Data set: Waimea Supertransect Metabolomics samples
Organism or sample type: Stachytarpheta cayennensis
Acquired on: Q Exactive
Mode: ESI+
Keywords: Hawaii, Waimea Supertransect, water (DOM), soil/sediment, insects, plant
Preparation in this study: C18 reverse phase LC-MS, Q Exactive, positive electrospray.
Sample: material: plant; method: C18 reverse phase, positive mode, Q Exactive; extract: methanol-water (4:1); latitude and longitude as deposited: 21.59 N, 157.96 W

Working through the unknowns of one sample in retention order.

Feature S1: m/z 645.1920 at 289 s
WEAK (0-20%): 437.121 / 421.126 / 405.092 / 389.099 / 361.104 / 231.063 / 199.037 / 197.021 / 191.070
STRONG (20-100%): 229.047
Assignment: Ion formula probably C33H34NaO12+. This scan alone may not settle the call.
Annotated peaks: 191.070 = C11H11O3+; 197.021 = C10H6NaO3+; 199.037 = C10H8NaO3+; 229.047 = C11H10NaO4+; 231.063 = C11H12NaO4+; 389.099 = C21H18NaO6+; 437.121 = C22H22NaO8+

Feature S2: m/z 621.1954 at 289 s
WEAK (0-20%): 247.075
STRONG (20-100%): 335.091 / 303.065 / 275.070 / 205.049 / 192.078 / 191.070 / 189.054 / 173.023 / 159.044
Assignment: Likely formula C33H32O12 ([M+H]+, ion C33H33O12+). Another ion of the same compound would help confirm this.
Annotated peaks: 159.044 = C10H7O2+; 189.054 = C11H9O3+; 191.070 = C11H11O3+; 192.078 = C11H12O3+•; 205.049 = C11H9O4+; 247.075 = C17H11O2+; 275.070 = C18H11O3+; 303.065 = C19H11O4+

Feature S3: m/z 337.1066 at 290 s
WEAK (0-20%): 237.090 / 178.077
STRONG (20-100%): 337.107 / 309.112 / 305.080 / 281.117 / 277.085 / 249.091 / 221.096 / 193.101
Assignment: Ion formula probably C20H17O5+.
Annotated peaks: 178.077 = C14H10+•; 193.101 = C15H13+; 221.096 = C16H13O+; 249.091 = C17H13O2+; 277.085 = C18H13O3+; 281.117 = C18H17O3+; 305.080 = C19H13O4+; 309.112 = C19H17O4+; 337.107 = C20H17O5+ (precursor)

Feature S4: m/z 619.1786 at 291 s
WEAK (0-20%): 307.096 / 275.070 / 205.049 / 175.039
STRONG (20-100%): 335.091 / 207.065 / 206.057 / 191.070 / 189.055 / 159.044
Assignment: Ion formula probably C33H31O12+. This scan alone may not settle the call.
Annotated peaks: 159.044 = C10H7O2+; 175.039 = C10H7O3+; 189.055 = C11H9O3+; 191.070 = C11H11O3+; 205.049 = C11H9O4+; 206.057 = C11H10O4+•; 207.065 = C11H11O4+; 275.070 = C18H11O3+; 307.096 = C19H15O4+; 335.091 = C20H15O5+

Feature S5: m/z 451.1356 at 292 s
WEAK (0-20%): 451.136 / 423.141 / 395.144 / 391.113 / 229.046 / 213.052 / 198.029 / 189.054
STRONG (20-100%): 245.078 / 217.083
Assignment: Likely formula C23H24O8 ([M+Na]+, ion C23H24NaO8+).
Annotated peaks: 213.052 = C11H10NaO3+; 217.083 = C11H14NaO3+; 245.078 = C12H14NaO4+; 451.136 = C23H24NaO8+ (precursor)

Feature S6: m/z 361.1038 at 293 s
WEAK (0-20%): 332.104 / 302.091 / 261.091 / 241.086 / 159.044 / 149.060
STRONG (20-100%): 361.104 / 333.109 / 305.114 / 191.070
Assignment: Ion formula probably C20H18NaO5+.
Annotated peaks: 149.060 = C9H9O2+; 159.044 = C10H7O2+; 191.070 = C11H11O3+; 333.109 = C19H18NaO4+; 361.104 = C20H18NaO5+ (precursor)

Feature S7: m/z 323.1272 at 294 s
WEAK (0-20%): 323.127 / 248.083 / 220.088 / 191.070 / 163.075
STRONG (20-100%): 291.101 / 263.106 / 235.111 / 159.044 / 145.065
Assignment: Ion formula probably C20H19O4+.
Annotated peaks: 145.065 = C10H9O+; 159.044 = C10H7O2+; 163.075 = C10H11O2+; 191.070 = C11H11O3+; 235.111 = C17H15O+; 248.083 = C17H12O2+•; 263.106 = C18H15O2+; 291.101 = C19H15O3+; 323.127 = C20H19O4+ (precursor)

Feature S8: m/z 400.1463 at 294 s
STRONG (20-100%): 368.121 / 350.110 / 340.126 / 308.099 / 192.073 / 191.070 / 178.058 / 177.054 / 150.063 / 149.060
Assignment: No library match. Formula: undetermined. Mass differences fit CH4O to 368.121, C2H4O2 to 340.126.

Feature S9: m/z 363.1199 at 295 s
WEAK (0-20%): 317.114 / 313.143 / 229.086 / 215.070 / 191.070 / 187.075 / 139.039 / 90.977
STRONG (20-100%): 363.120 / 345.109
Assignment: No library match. Formula candidates: C20H20NaO5+ (77% of fragment height). The first would be C20H20O5 as [M+Na]+. Under C20H20NaO5+: fragment formulas: 345.109 C20H18NaO4+, 317.114 C19H18NaO3+, 229.086 C14H13O3+, 215.070 C13H11O3+, 191.070 C11H11O3+, 187.075 C12H11O2+, 139.039 C7H7O3+. Mass differences fit H2O to 345.109, CH2O2 to 317.114.

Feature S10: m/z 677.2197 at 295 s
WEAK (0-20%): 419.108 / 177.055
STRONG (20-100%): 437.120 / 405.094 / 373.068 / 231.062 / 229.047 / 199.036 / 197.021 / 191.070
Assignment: Likely formula C34H38O13 ([M+Na]+, ion C34H38NaO13+). This scan alone may not settle the call.
Annotated peaks: 177.055 = C10H9O3+; 191.070 = C11H11O3+; 197.021 = C10H6NaO3+; 199.036 = C10H8NaO3+; 229.047 = C11H10NaO4+; 231.062 = C11H12NaO4+; 373.068 = C20H14NaO6+; 405.094 = C21H18NaO7+; 437.120 = C22H22NaO8+

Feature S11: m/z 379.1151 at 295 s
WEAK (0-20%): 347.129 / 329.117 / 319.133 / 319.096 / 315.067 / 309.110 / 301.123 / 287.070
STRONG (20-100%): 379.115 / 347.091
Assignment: Composition C20H20NaO6+; not identified further. Another ion of the same compound would help confirm this.

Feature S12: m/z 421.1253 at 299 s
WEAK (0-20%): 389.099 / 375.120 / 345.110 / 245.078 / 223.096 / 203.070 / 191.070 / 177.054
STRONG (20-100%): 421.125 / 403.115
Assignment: Likely formula C22H22O7 ([M+Na]+, ion C22H22NaO7+).
Annotated peaks: 177.054 = C10H9O3+; 191.070 = C11H11O3+; 203.070 = C12H11O3+; 223.096 = C12H15O4+; 245.078 = C12H14NaO4+; 345.110 = C20H18NaO4+; 375.120 = C21H20NaO5+; 403.115 = C22H20NaO6+; 421.125 = C22H22NaO7+ (precursor)

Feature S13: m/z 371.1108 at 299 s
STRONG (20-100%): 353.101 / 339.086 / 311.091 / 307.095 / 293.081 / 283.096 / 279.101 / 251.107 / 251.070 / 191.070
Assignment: Ion formula probably C20H19O7+.
Annotated peaks: 191.070 = C11H11O3+; 251.070 = C16H11O3+; 251.107 = C17H15O2+; 279.101 = C18H15O3+; 283.096 = C17H15O4+; 293.081 = C18H13O4+; 311.091 = C18H15O5+

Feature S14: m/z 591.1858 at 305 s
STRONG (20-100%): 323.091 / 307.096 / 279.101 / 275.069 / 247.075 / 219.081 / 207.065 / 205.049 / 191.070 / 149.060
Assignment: Ion formula probably C32H31O11+. Another ion of the same compound would help confirm this.
Annotated peaks: 149.060 = C9H9O2+; 191.070 = C11H11O3+; 205.049 = C11H9O4+; 207.065 = C11H11O4+; 219.081 = C16H11O+; 247.075 = C17H11O2+; 279.101 = C18H15O3+; 307.096 = C19H15O4+

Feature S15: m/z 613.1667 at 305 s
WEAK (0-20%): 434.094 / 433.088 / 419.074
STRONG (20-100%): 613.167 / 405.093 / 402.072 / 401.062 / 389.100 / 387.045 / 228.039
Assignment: Ion formula probably C32H30NaO11+. Another ion of the same compound would help confirm this.

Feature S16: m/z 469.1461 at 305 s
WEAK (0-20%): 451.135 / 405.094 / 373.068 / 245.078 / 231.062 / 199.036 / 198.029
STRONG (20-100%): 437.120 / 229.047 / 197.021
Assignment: Ion formula probably C23H26NaO9+. Possibly formed in the source.
Annotated peaks: 197.021 = C10H6NaO3+; 198.029 = C10H7NaO3+•; 199.036 = C10H8NaO3+; 229.047 = C11H10NaO4+; 231.062 = C11H12NaO4+; 245.078 = C12H14NaO4+; 437.120 = C22H22NaO8+

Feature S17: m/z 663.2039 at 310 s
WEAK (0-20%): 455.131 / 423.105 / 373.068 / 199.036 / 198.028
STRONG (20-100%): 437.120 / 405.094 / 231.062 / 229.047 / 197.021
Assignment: Likely formula C33H36O13 ([M+Na]+, ion C33H36NaO13+).
Annotated peaks: 197.021 = C10H6NaO3+; 198.028 = C10H7NaO3+•; 199.036 = C10H8NaO3+; 229.047 = C11H10NaO4+; 231.062 = C11H12NaO4+; 373.068 = C20H14NaO6+; 423.105 = C21H20NaO8+; 437.120 = C22H22NaO8+; 455.131 = C22H24NaO9+

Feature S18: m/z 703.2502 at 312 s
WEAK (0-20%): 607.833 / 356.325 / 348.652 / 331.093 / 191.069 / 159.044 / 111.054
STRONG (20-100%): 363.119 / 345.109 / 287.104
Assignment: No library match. Formula: undetermined.

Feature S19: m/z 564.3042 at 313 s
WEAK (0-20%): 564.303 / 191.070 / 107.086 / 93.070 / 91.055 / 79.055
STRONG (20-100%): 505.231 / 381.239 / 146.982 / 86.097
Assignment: Likely the lipid LPC 20:5 (C28H48NO7P, [M+Na]+).
Annotated peaks: 79.055 = C6H7+; 86.097 = C5H12N+; 91.055 = C7H7+; 93.070 = C7H9+; 107.086 = C8H11+; 146.982 = C2H5NaO4P+; 191.070 = C11H11O3+; 564.303 = C28H48NNaO7P+ (precursor)

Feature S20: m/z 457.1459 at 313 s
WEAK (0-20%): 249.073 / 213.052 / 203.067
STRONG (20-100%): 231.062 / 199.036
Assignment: Likely formula C22H26O9 ([M+Na]+, ion C22H26NaO9+).
Annotated peaks: 199.036 = C10H8NaO3+; 213.052 = C11H10NaO3+; 231.062 = C11H12NaO4+; 249.073 = C11H14NaO5+

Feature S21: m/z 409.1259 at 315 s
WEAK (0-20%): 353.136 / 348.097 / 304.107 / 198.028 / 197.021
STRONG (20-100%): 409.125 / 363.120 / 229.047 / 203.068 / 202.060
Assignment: Likely formula C21H22O7 ([M+Na]+, ion C21H22NaO7+).
Annotated peaks: 197.021 = C10H6NaO3+; 198.028 = C10H7NaO3+•; 202.060 = C10H11NaO3+•; 203.068 = C10H12NaO3+; 229.047 = C11H10NaO4+; 304.107 = C18H17NaO3+•; 348.097 = C19H17NaO5+•; 353.136 = C19H22NaO5+; 363.120 = C20H20NaO5+; 409.125 = C21H22NaO7+ (precursor)

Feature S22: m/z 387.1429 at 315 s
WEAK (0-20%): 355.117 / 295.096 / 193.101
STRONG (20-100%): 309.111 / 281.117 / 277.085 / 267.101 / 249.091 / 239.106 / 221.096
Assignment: Likely formula C21H22O7 ([M+H]+, ion C21H23O7+).
Candidates for C21H22O7 [M+H]+, with the chance of each: C=C1C(=O)C23CC1(OC)CCC2C12C=CC(=O)C(C)(C(=O)O1)C2C3C(=O)OC: 0.32; something else: 0.68
Annotated peaks: 193.101 = C15H13+; 221.096 = C16H13O+; 239.106 = C16H15O2+; 249.091 = C17H13O2+; 267.101 = C17H15O3+; 277.085 = C18H13O3+; 281.117 = C18H17O3+; 295.096 = C18H15O4+

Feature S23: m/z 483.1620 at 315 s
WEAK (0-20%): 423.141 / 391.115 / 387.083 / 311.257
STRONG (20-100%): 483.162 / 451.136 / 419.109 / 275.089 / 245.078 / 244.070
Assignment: Likely formula C24H28O9 ([M+Na]+, ion C24H28NaO9+).
Annotated peaks: 244.070 = C12H13NaO4+•; 245.078 = C12H14NaO4+; 275.089 = C13H16NaO5+; 391.115 = C21H20NaO6+; 423.141 = C22H24NaO7+; 451.136 = C23H24NaO8+; 483.162 = C24H28NaO9+ (precursor)

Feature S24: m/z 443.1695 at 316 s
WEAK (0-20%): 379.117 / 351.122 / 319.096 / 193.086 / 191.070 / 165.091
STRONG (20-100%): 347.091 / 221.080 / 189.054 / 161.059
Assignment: Ion formula probably C24H27O8+.
Annotated peaks: 161.059 = C10H9O2+; 165.091 = C10H13O2+; 189.054 = C11H9O3+; 191.070 = C11H11O3+; 193.086 = C11H13O3+; 221.080 = C12H13O4+; 347.091 = C21H15O5+

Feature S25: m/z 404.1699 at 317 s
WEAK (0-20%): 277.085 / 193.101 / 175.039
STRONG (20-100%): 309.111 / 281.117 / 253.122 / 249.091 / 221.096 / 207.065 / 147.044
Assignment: Likely formula C21H22O7 ([M+NH4]+, ion C21H26NO7+).
Annotated peaks: 147.044 = C9H7O2+; 175.039 = C10H7O3+; 193.101 = C15H13+; 207.065 = C11H11O4+; 221.096 = C16H13O+; 253.122 = C17H17O2+; 277.085 = C18H13O3+; 281.117 = C18H17O3+; 309.111 = C19H17O4+

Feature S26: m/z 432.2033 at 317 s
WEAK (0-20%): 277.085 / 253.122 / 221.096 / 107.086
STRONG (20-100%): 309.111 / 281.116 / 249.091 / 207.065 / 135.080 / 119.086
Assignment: Likely calcium adduct ion: CaC17H34N3O7+.

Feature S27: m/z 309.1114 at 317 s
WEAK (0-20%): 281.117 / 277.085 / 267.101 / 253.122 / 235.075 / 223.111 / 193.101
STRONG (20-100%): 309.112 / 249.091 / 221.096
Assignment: Ion formula probably C19H17O4+.
Annotated peaks: 193.101 = C15H13+; 221.096 = C16H13O+; 223.111 = C16H15O+; 235.075 = C16H11O2+; 249.091 = C17H13O2+; 253.122 = C17H17O2+; 267.101 = C17H15O3+; 281.117 = C18H17O3+; 309.112 = C19H17O4+ (precursor)

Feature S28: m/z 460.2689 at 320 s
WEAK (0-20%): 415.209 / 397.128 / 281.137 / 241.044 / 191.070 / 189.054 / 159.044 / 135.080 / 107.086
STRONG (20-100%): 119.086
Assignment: Ion formula probably C26H38NO6+. This scan alone may not settle the call.
Annotated peaks: 107.086 = C8H11+; 119.086 = C9H11+; 135.080 = C9H11O+; 191.070 = C11H11O3+

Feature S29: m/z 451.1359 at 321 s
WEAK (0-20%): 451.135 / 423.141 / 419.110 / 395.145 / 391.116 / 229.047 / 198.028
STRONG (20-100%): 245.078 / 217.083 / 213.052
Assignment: Likely formula C23H24O8 ([M+Na]+, ion C23H24NaO8+).
Annotated peaks: 213.052 = C11H10NaO3+; 217.083 = C11H14NaO3+; 229.047 = C11H10NaO4+; 245.078 = C12H14NaO4+; 419.110 = C22H20NaO7+; 423.141 = C22H24NaO7+; 451.135 = C23H24NaO8+ (precursor)

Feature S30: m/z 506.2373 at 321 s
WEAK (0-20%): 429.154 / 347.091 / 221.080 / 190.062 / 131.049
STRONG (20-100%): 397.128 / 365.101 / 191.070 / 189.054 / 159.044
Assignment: Likely formula C26H32O9 ([M+NH4]+, ion C26H36NO9+).
Annotated peaks: 159.044 = C10H7O2+; 189.054 = C11H9O3+; 191.070 = C11H11O3+; 221.080 = C12H13O4+

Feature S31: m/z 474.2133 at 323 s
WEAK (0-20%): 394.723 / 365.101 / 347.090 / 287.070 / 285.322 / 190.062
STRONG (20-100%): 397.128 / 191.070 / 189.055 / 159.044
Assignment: [M+NH4]+ of C25H28O8; a weak lead is CCOC(=O)C=Cc1ccc(OCOc2ccc(C=CC(=O)OCC)cc2OC)c(OC)c1 or something close to it. Class: Cinnamic acids and derivatives.
Annotated peaks: 159.044 = C10H7O2+; 189.055 = C11H9O3+; 191.070 = C11H11O3+; 397.128 = C22H21O7+

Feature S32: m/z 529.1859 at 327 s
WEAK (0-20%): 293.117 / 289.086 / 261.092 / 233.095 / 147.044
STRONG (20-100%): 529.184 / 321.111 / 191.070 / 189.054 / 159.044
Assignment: Likely formula C31H28O8 ([M+H]+, ion C31H29O8+). This scan alone may not settle the call.
Annotated peaks: 147.044 = C9H7O2+; 159.044 = C10H7O2+; 189.054 = C11H9O3+; 191.070 = C11H11O3+; 261.092 = C18H13O2+; 289.086 = C19H13O3+; 293.117 = C19H17O3+; 529.184 = C31H29O8+ (precursor)

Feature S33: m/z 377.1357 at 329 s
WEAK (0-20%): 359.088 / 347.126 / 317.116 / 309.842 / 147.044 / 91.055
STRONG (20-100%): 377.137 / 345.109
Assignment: Ion formula probably C21H22NaO5+.
Annotated peaks: 91.055 = C7H7+; 147.044 = C9H7O2+; 317.116 = C19H18NaO3+; 345.109 = C20H18NaO4+; 347.126 = C20H20NaO4+; 377.137 = C21H22NaO5+ (precursor)

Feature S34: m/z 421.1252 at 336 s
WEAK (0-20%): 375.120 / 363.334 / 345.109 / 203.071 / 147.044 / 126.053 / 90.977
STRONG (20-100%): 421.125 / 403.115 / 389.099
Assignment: Ion formula probably C22H22NaO7+.
Annotated peaks: 147.044 = C9H7O2+; 203.071 = C12H11O3+; 345.109 = C20H18NaO4+; 389.099 = C21H18NaO6+; 403.115 = C22H20NaO6+; 421.125 = C22H22NaO7+ (precursor)
